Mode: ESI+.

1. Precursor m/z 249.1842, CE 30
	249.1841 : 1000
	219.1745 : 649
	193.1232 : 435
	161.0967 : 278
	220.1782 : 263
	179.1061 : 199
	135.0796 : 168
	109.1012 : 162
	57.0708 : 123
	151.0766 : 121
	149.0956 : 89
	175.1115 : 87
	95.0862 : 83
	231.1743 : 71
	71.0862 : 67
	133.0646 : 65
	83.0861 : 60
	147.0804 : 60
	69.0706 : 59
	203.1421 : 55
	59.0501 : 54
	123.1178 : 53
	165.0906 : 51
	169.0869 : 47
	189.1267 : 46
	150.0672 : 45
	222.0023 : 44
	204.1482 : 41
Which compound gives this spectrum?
Precursor loses H2O to 231.1743, CH2O to 219.1745, C4H8 to 193.1232. Fragments with one fitting formula: 123.1178 C9H15+, 109.1012 C8H13+, 95.0862 C7H11+, 83.0861 C6H11+, 71.0862 C5H11+, 69.0706 C5H9+. RT = 15.8 min

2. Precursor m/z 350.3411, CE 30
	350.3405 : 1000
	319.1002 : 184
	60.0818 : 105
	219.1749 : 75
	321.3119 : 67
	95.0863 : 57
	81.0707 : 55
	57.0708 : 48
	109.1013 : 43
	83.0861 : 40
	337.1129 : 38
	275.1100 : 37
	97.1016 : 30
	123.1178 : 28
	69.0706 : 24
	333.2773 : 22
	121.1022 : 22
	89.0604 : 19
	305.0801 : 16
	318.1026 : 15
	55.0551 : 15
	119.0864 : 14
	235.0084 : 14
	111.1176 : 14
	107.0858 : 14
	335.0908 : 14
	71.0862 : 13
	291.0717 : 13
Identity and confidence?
Fragments with one fitting formula: 123.1178 C9H15+, 119.0864 C9H11+, 111.1176 C8H15+, 109.1013 C8H13+, 107.0858 C8H11+, 97.1016 C7H13+, 95.0863 C7H11+, 89.0604 C4H9O2+, 83.0861 C6H11+, 71.0862 C5H11+, 69.0706 C5H9+. RT = 15.9 min

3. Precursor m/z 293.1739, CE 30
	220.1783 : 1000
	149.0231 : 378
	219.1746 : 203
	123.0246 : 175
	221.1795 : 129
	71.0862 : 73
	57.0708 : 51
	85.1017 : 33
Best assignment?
The ion is C17H25O4+. This scan alone may not settle the call. Some main peaks are unassigned, so the spectrum may be mixed. RT = 15.9 min

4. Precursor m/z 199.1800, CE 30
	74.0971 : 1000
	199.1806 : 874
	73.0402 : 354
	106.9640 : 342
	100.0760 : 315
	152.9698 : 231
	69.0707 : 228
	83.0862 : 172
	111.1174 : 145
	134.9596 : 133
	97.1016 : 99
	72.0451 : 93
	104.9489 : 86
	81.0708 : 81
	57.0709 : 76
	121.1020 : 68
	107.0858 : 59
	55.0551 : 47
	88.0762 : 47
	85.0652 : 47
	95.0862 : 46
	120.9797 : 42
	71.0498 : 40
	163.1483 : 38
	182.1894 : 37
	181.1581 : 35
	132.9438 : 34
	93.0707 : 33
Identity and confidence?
Likely formula C11H22N2O ([M+H]+, ion C11H23N2O+). Estimated probability 0.90. RT = 15.8 min.
Ranked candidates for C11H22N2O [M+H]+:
- 3-cyclohexyl-1,1-diethylurea, CCN(CC)C(=O)NC1CCCCC1 (0.10)
- something else (0.90)
Fragment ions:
- 199.1806: C11H23N2O+ (precursor)
- 121.1020: C9H13+ (C2H10N2O lost)
- 111.1174: C8H15+ (C3H8N2O lost)
- 107.0858: C8H11+ (C3H12N2O lost)
- 100.0760: C5H10NO+ (C6H13N lost)
- 97.1016: C7H13+
- 95.0862: C7H11+
- 88.0762: C4H10NO+
- 85.0652: C5H9O+
- 83.0862: C6H11+
- 81.0708: C6H9+
- 74.0971: C4H12N+
- 73.0402: C2H5N2O+
- 72.0451: C3H6NO+
- 69.0707: C5H9+
- 57.0709: C4H9+
- 55.0551: C4H7+

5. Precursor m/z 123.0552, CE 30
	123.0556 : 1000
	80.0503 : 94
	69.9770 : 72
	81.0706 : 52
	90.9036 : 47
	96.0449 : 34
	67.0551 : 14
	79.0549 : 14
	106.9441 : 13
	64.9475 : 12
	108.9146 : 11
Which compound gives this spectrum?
[M+H]+ of C6H6N2O, probably Nicotinamide, NC(=O)c1cccnc1. RT = 15.9 min

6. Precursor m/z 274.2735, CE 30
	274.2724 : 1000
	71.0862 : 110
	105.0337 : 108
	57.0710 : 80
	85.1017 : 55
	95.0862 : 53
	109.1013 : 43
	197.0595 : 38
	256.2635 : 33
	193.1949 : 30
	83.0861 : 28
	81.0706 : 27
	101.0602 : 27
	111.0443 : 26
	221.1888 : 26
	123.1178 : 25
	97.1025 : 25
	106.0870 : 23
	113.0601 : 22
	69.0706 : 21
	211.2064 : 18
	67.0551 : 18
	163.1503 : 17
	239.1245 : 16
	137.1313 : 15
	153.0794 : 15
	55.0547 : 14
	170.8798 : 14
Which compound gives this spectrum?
Precursor loses H2O to 256.2635. Fragments with one fitting formula: 106.0870 C4H12NO2+, 85.1017 C6H13+, 71.0862 C5H11+, 69.0706 C5H9+, 55.0547 C4H7+. RT = 15.9 min

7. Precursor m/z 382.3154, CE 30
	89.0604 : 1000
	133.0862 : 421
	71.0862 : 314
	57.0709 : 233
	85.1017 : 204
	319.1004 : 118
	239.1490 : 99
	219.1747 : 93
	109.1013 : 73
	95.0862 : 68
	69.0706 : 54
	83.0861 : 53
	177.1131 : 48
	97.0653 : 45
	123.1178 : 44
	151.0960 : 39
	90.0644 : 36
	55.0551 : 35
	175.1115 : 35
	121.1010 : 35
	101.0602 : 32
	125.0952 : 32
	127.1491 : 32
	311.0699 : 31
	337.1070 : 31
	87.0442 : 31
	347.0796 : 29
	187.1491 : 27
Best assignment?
[M+NH4]+ of C19H40O6; a weak lead is 3,6,9,12,15-Pentaoxatetracosan-1-ol, CCCCCCCCCOCCOCCOCCOCCOCCO or something close to it. Class: Organooxygen compounds. Estimated probability 0.51. RT = 15.9 min.
Ranked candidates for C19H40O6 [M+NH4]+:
- 3,6,9,12,15-Pentaoxatetracosan-1-ol, CCCCCCCCCOCCOCCOCCOCCOCCO (0.37)
- CCC(C)CCCCCOCCOCCOCCOCCOCCO (0.07)
- CCCCCCC(C)COCCOCCOCCOCCOCCO (0.07)
- CCCC(C)CCCCOCCOCCOCCOCCOCCO (0.05)
- CCCCCC(C)CCOCCOCCOCCOCCOCCO (0.05)
- something else (0.39)
Fragment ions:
- 239.1490: C10H23O6+
- 177.1131: C8H17O4+
- 133.0862: C6H13O3+
- 123.1178: C9H15+
- 109.1013: C8H13+
- 97.0653: C6H9O+
- 95.0862: C7H11+
- 89.0604: C4H9O2+
- 85.1017: C6H13+
- 83.0861: C6H11+
- 71.0862: C5H11+
- 69.0706: C5H9+
- 57.0709: C4H9+

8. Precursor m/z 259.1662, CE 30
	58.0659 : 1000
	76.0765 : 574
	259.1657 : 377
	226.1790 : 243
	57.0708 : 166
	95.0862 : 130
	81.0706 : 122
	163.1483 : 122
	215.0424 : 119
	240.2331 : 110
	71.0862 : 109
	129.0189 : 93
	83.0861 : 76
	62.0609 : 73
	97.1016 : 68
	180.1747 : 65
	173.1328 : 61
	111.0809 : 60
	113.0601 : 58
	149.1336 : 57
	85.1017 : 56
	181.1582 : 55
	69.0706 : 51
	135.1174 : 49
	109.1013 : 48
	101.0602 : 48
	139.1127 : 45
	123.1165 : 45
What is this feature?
Fragments with one fitting formula: 163.1483 C12H19+, 129.0189 C5H5O4+, 113.0601 C6H9O2+, 111.0809 C7H11O+, 97.1016 C7H13+, 95.0862 C7H11+, 85.1017 C6H13+, 83.0861 C6H11+, 81.0706 C6H9+, 71.0862 C5H11+, 69.0706 C5H9+. RT = 15.9 min

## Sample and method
Organism or sample type: Homo sapiens
Acquired on: Agilent 6545 QTOF
Preparation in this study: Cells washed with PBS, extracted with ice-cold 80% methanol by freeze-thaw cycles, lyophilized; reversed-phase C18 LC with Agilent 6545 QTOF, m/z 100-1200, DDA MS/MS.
Sample metadata: extract: 80% methanol; strain: MDA-MB-231; material: breast cancer cells; genotype: KDM2B knockdown (shKDM2B); chromatography: Reversed phase; Agilent InfityLab Poroshell 120 SB-C18 (100 x 2.1mm, 2.7um)
Title: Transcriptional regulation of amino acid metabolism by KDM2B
